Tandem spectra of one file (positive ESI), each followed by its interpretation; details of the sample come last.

{"spectrum": 1, "precursorMz": 553.2961, "precursorCharge": "1+", "productMz": [83.086, 97.101, 107.085, 125.096, 139.075, 153.091, 189.112, 227.127, 365.195, 553.296], "rel_int": [31, 40, 24, 63, 62, 100, 43, 45, 22, 51], "label": ["C6H11+", "C7H13+", "C8H11+", "", "C8H11O2+", "", "C9H17O4+", "C12H19O4+", "C20H29O6+ (loss of C9H16O4)", "precursor"]}
Annotation: Tentative composition C29H45O10+. Another ion of the same compound would help confirm this. It comes off at 279 s.

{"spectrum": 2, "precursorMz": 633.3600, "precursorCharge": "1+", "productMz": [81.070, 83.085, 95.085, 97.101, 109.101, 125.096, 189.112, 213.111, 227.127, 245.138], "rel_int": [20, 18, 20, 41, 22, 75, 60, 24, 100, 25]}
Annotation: Low-mass fragments fit 109.101 C8H13+, 97.101 C7H13+, 95.085 C7H11+, 83.085 C6H11+, 81.070 C6H9+. It comes off at 279 s.

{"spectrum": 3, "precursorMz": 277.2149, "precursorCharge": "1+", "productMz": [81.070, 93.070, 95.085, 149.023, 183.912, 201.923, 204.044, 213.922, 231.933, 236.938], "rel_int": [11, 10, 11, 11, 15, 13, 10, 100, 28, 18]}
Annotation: Tentative composition C18H29O2+. Much of the strong signal is not assigned to this ion. It comes off at 279 s.

{"spectrum": 4, "precursorMz": 589.3210, "precursorCharge": "1+", "productMz": [83.085, 97.101, 125.096, 153.091, 175.096, 189.112, 213.112, 227.127, 383.206, 401.217], "rel_int": [40, 45, 65, 20, 28, 59, 46, 100, 29, 34], "label": ["C6H11+", "C7H13+", "", "", "C8H15O4+", "C9H17O4+", "C11H17O4+", "C12H19O4+", "C20H31O7+", "C20H33O8+ (loss of C9H16O4)"]}
Annotation: Tentative composition C29H49O12+. It comes off at 279 s.

{"spectrum": 5, "precursorMz": 606.3477, "precursorCharge": "1+", "productMz": [83.086, 97.101, 125.096, 175.096, 189.112, 213.112, 227.127, 383.206, 401.216, 415.232], "rel_int": [29, 31, 50, 20, 47, 47, 100, 29, 43, 21], "label": ["C6H11+", "C7H13+", "", "C8H15O4+", "C9H17O4+", "C11H17O4+", "C12H19O4+", "C20H31O7+", "C20H33O8+", "C21H35O8+ (loss of C8H17NO4)"]}
Annotation: Tentative composition C29H52NO12+. It comes off at 279 s.

{"spectrum": 6, "precursorMz": 611.3024, "precursorCharge": "1+", "productMz": [97.101, 125.096, 197.078, 211.094, 213.112, 227.127, 423.198, 424.202, 437.214, 611.302], "rel_int": [9, 13, 18, 37, 9, 17, 30, 8, 16, 100], "label": ["C7H13+", "", "C8H14NaO4+", "C9H16NaO4+", "C11H17O4+", "C12H19O4+", "", "", "", "precursor"]}
Annotation: Tentative composition C29H48NaO12+. It comes off at 279 s.

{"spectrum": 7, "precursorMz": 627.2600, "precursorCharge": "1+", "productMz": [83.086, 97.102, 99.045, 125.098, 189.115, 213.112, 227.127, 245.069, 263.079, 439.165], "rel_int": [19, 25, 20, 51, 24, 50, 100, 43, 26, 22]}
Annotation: Low-mass fragments fit 99.045 C5H7O2+, 97.102 C7H13+, 83.086 C6H11+. It comes off at 280 s.

{"spectrum": 8, "precursorMz": 647.3600, "precursorCharge": "1+", "productMz": [97.101, 107.085, 109.101, 123.082, 125.096, 133.101, 151.112, 189.112, 227.128, 245.138], "rel_int": [39, 25, 22, 21, 63, 26, 21, 50, 100, 24], "label": ["C7H13+", "C8H11+", "C8H13+", "", "", "C10H13+", "C10H15O+", "C9H17O4+", "C12H19O4+", "C12H21O5+"]}
Annotation: Tentative composition C32H55O13+. It comes off at 281 s.

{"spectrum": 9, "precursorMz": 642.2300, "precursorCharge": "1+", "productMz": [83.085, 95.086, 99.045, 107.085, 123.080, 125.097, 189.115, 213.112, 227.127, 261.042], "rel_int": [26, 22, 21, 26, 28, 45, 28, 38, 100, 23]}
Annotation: Low-mass fragments fit 107.085 C8H11+, 95.086 C7H11+, 83.085 C6H11+. It comes off at 281 s.

{"spectrum": 10, "precursorMz": 337.2338, "precursorCharge": "1+", "productMz": [71.086, 81.071, 95.085, 99.080, 109.065, 137.060, 167.107, 303.158, 321.169, 337.234], "rel_int": [12, 9, 11, 12, 31, 64, 8, 24, 26, 100], "label": ["C5H11+", "C6H9+", "C7H11+", "C6H11O+", "C7H9O+", "C8H9O2+", "C10H15O2+ (loss of C10H18O2)", "", "", "precursor"]}
Annotation: Tentative composition C20H33O4+. A better scan would help confirm this. It comes off at 281 s.

{"spectrum": 11, "precursorMz": 349.1990, "precursorCharge": "1+", "productMz": [71.086, 97.101, 99.080, 107.086, 125.096, 143.107, 173.117, 189.112, 315.216, 349.198], "rel_int": [50, 31, 60, 16, 62, 16, 24, 46, 94, 100], "label": ["C5H11+", "C7H13+", "C6H11O+", "C8H11+", "", "C8H15O2+", "C9H17O3+ (loss of C9H13NaO2)", "C9H17O4+ (loss of C9H13NaO)", "", "precursor"]}
Annotation: Tentative composition C18H30NaO5+. The call may need more than this one scan. It comes off at 281 s.

{"spectrum": 12, "precursorMz": 409.2600, "precursorCharge": "1+", "productMz": [81.070, 93.070, 95.085, 99.044, 99.080, 107.085, 109.065, 123.080, 125.096, 409.259], "rel_int": [16, 17, 17, 25, 16, 17, 15, 14, 18, 100], "label": ["C6H9+", "C7H9+", "C7H11+", "C5H7O2+", "C6H11O+", "C8H11+", "C7H9O+", "", "", "precursor"]}
Annotation: Tentative composition C23H37O6+. The call may need more than this one scan. It comes off at 281 s.

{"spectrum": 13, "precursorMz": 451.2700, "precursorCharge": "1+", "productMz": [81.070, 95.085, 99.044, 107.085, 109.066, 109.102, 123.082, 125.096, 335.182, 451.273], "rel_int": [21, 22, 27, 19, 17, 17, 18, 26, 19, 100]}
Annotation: Low-mass fragments fit 109.102 C8H13+, 109.066 C7H9O+, 107.085 C8H11+, 95.085 C7H11+, 81.070 C6H9+. It comes off at 282 s.

{"spectrum": 14, "precursorMz": 335.2185, "precursorCharge": "1+", "productMz": [71.086, 81.070, 95.085, 99.080, 107.086, 109.102, 125.097, 195.099, 317.215, 335.218], "rel_int": [1, 1, 1, 1, 1, 1, 1, 3, 1, 100], "label": ["C5H11+", "C6H9+", "C7H11+", "C6H11O+", "C8H11+", "C8H13+", "", "", "", "precursor"]}
Annotation: Composition C20H31O4+; not identified further. A better scan would help confirm this. It comes off at 282 s.

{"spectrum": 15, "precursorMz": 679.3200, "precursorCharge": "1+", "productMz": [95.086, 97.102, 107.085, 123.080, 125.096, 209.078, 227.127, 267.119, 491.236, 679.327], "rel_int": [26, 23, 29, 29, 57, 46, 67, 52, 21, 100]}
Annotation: Low-mass fragments fit 107.085 C8H11+, 97.102 C7H13+, 95.086 C7H11+. It comes off at 282 s.

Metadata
Source: Homo sapiens
MS platform: Q Exactive
Study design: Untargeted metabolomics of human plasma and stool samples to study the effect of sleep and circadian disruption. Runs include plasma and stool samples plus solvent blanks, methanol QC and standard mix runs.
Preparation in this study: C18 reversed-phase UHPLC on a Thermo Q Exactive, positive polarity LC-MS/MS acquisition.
Material: feces
Method: C18 RP-UHPLC, positive mode, Q Exactive
Study: ONR HumanStudy
